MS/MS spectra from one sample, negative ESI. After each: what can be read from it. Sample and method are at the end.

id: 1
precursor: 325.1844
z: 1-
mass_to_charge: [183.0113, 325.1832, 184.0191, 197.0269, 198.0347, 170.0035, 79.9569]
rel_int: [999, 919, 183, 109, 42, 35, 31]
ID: Tentatively 4-dodecan-6-ylbenzenesulfonic acid, CCCCCCC(CCCCC)c1ccc(S(=O)(=O)O)cc1 or a related isomer (C18H30O3S, [M-H]-). Class: Benzene and substituted derivatives. Retention time: 0.7 min. Energy setting: 35.
Chance of each structure for C18H30O3S [M-H]-: 4-dodecan-3-ylbenzenesulfonic acid, CCCCCCCCCC(CC)c1ccc(S(=O)(=O)O)cc1: 30% | 4-dodecan-2-ylbenzenesulfonic acid, CCCCCCCCCCC(C)c1ccc(S(=O)(=O)O)cc1: 9% | 4-dodecan-6-ylbenzenesulfonic acid, CCCCCCC(CCCCC)c1ccc(S(=O)(=O)O)cc1: 3% | 4-(4,6,8-trimethylnonan-3-yl)benzenesulfonic acid, CCC(c1ccc(S(=O)(=O)O)cc1)C(C)CC(C)CC(C)C: 3% | not listed: 55%
Peak formulas, by exact mass: 183.0113 = C8H7O3S- | 184.0191 = C8H8O3S-• | 197.0269 = C9H9O3S- | 325.1832 = precursor

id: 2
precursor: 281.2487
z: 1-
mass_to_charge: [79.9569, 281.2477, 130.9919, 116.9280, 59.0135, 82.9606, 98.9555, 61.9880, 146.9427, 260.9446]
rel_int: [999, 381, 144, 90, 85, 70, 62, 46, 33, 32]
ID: Best ion formula, uncertain: C18H33O2-. A better scan would help confirm this. Much of the strong signal is not assigned to this ion. Retention time: 0.7 min. Energy setting: 35.

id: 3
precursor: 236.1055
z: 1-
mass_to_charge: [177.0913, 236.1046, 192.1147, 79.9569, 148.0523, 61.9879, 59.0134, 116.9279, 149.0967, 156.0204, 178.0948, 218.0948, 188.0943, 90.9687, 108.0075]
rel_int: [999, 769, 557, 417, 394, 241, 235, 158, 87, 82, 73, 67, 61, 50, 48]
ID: Neutral losses: CO2 to 192.1147. By mass alone: 59.0134 C2H3O2-. Retention time: 0.8 min. Energy setting: 35.

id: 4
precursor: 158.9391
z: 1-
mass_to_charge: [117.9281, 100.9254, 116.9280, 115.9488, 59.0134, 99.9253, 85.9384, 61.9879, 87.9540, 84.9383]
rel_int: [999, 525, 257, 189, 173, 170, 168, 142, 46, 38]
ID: Likely inorganic or metal-containing ion. Retention time: 0.8 min. Energy setting: 35.

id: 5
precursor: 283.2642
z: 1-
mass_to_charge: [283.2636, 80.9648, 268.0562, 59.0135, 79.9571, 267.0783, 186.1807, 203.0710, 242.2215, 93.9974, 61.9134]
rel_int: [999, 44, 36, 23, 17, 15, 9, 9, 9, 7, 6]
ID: Best ion formula, uncertain: C18H35O2-. Retention time: 0.8 min. Energy setting: 35.

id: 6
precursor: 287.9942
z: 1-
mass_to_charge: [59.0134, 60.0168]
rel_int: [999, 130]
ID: By mass alone: 59.0134 C2H3O2-. Ranked ion formulas (unconfirmed): C8H8N3O5P2- (63% of fragment height). Retention time: 0.8 min. Energy setting: 35.

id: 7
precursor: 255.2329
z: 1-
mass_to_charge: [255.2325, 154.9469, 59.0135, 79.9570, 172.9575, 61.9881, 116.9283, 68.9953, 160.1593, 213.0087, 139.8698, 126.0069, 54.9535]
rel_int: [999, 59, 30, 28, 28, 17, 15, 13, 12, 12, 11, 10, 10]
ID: Composition C16H31O2-; not identified further. Retention time: 0.8 min. Energy setting: 35.

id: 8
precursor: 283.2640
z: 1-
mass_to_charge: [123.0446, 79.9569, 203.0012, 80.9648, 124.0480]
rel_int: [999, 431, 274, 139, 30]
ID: Composition C18H35O2-; not identified further. A better scan would help confirm this. Retention time: 0.8 min. Energy setting: 35.

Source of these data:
Organism or sample type: Homo sapiens
MS platform: Thermo Orbitrap Fusion Lumos Tribrid
Preparation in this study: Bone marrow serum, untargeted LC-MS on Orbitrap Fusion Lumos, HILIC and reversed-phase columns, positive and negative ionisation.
This injection: method: HILIC negative; time: day 28 after CAR T infusion; material: bone marrow serum; clinical group: leukemia, long-term responder to CD19 CAR T therapy; treatment: CD19 CAR T cell therapy
Project: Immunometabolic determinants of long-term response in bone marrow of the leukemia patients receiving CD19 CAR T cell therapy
